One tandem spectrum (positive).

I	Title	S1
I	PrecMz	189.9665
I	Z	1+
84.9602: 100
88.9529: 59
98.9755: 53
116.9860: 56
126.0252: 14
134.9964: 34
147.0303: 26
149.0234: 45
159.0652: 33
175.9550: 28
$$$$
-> Reads as inorganic or metal-containing ion. Confidence 0.80. Observed at 306 s.

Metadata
MS platform: Q Exactive Plus
Preparation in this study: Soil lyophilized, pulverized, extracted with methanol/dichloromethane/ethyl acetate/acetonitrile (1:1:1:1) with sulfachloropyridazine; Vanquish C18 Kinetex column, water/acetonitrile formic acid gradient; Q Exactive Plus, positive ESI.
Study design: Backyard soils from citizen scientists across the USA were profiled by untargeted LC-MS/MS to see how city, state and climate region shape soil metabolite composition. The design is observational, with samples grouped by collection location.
State: OK
Material: backyard soil
Extract: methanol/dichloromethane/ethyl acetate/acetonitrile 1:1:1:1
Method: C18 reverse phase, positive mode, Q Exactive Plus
Setting: city: McLoud
Project: Universtiy of Oklahoma USA soils 2019
Keywords: soil, citizen science
MassIVE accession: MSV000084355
